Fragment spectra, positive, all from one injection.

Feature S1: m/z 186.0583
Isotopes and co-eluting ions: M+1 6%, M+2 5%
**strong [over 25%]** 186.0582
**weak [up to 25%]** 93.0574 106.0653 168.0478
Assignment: Ion formula probably C8H12NO2S+. This spectrum alone may not be enough to confirm it. tR 32 s. Collision energy 30.
Annotated peaks: m/z 93.0574 C6H7N+•; m/z 106.0653 C7H8N+; m/z 168.0478 C8H10NOS+; m/z 186.0582 C8H12NO2S+ precursor

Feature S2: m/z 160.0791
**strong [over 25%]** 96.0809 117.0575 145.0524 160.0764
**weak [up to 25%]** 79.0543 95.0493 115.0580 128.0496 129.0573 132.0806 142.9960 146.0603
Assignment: Fragments with one fitting formula: 96.0809 C6H10N+. The spectrum may be mixed. tR 28 s. Collision energy 30.

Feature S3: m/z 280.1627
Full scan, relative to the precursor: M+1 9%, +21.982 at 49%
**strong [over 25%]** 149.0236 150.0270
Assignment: The ion is C16H23O4+. What was isolated is the M+1 isotope of that ion. tR 22 s. Collision energy 30.

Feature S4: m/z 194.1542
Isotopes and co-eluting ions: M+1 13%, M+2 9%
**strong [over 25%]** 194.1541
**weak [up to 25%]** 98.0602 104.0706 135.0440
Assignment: Ion formula probably C12H20NO+. Another ion of the same compound would help confirm this. tR 37 s. Collision energy 30.

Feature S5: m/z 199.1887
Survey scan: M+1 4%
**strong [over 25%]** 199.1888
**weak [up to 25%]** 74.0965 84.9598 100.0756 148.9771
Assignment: Ion formula probably C12H24NO+. What was isolated is the M+1 isotope of that ion. tR 33 s. Collision energy 30.

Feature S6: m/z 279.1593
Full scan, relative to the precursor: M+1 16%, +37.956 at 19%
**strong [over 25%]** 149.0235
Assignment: Tentatively Dibutyl phthalate, CCCCOC(=O)c1ccccc1C(=O)OCCCC or a related isomer (C16H22O4, [M+H]+). Class: Benzene and substituted derivatives. tR 30 s. Collision energy 30.
Annotated peaks: m/z 149.0235 C8H5O3+
Structure candidates for C16H22O4 [M+H]+, most likely first: Dibutyl phthalate, CCCCOC(=O)c1ccccc1C(=O)OCCCC 0.44; Diisobutyl phthalate, CC(C)COC(=O)c1ccccc1C(=O)OCC(C)C 0.06; Octyl hydrogen phthalate, CCCCCCCCOC(=O)c1ccccc1C(=O)O 0.05; not listed 0.45

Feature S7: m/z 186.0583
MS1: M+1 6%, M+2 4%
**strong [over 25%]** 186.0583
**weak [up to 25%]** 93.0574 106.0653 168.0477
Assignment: Ion formula probably C8H12NO2S+. This spectrum alone may not be enough to confirm it. tR 23 s. Collision energy 30.
Annotated peaks: m/z 93.0574 C6H7N+•; m/z 106.0653 C7H8N+; m/z 168.0477 C8H10NOS+; m/z 186.0583 C8H12NO2S+ precursor

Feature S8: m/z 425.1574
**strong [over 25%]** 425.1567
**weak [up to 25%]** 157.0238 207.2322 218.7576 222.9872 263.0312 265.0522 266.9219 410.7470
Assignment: Ion formula probably C22H26NaO7+. This scan alone may not settle the call. The spectrum may be mixed. tR 25 s. Collision energy 30.

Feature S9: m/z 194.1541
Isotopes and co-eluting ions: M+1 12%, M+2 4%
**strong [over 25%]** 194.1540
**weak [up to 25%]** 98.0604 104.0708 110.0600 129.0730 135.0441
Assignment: The ion is C12H20NO+. Another ion of the same compound would help confirm this. tR 33 s. Collision energy 30.

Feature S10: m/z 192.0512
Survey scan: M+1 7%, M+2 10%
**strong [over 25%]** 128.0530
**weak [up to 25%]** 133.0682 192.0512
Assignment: Likely 1-isothiocyanato-5-(methylsulfinyl)pentane, C[S+]([O-])CCCCCN=C=S (C7H13NOS2, [M+H]+). Class: Sulfoxides. tR 31 s. Collision energy 30.
Annotated peaks: m/z 128.0530 C6H10NS+; m/z 133.0682 C6H13OS+; m/z 192.0512 C7H14NOS2+ precursor
Structure candidates for C7H13NOS2 [M+H]+, most likely first: 1-isothiocyanato-5-(methylsulfinyl)pentane, C[S+]([O-])CCCCCN=C=S 0.74; not listed 0.26

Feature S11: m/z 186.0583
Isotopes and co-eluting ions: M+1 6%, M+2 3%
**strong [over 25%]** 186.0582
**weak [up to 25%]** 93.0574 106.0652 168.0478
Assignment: Ion formula probably C8H12NO2S+. This spectrum alone may not be enough to confirm it. tR 34 s. Collision energy 30.
Annotated peaks: m/z 93.0574 C6H7N+•; m/z 106.0652 C7H8N+; m/z 168.0478 C8H10NOS+; m/z 186.0582 C8H12NO2S+ precursor

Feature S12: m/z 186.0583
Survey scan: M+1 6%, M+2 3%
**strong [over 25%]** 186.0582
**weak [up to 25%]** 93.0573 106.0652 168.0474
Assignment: Ion formula probably C8H12NO2S+. This spectrum alone may not be enough to confirm it. tR 36 s. Collision energy 30.
Annotated peaks: m/z 93.0573 C6H7N+•; m/z 106.0652 C7H8N+; m/z 168.0474 C8H10NOS+; m/z 186.0582 C8H12NO2S+ precursor

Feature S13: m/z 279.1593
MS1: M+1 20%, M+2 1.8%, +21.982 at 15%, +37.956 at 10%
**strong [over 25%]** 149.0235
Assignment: Tentatively Dibutyl phthalate, CCCCOC(=O)c1ccccc1C(=O)OCCCC or a related isomer (C16H22O4, [M+H]+). Class: Benzene and substituted derivatives. tR 33 s. Collision energy 30.
Annotated peaks: m/z 149.0235 C8H5O3+
Structure candidates for C16H22O4 [M+H]+, most likely first: Dibutyl phthalate, CCCCOC(=O)c1ccccc1C(=O)OCCCC 0.44; Diisobutyl phthalate, CC(C)COC(=O)c1ccccc1C(=O)OCC(C)C 0.06; Octyl hydrogen phthalate, CCCCCCCCOC(=O)c1ccccc1C(=O)O 0.05; not listed 0.45

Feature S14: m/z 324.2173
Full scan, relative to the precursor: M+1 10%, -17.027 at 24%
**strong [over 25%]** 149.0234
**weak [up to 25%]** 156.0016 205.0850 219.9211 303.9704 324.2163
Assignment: Ion formula probably C18H30NO4+. Class: Benzene and substituted derivatives. tR 34 s. Collision energy 30.
Annotated peaks: m/z 149.0234 C8H5O3+; m/z 324.2163 C18H30NO4+ precursor

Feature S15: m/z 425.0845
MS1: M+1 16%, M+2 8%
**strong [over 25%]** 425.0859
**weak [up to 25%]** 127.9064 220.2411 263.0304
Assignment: Ion formula probably C20H18NaO9+. This scan alone may not settle the call. tR 26 s. Collision energy 30.

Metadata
Organism or sample type: Arabidopsis thaliana
Instrument: Thermo Q Exactive HF hybrid Orbitrap
This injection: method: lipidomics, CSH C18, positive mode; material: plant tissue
Title: Arabidopsis Nit1 knockout metabolomics
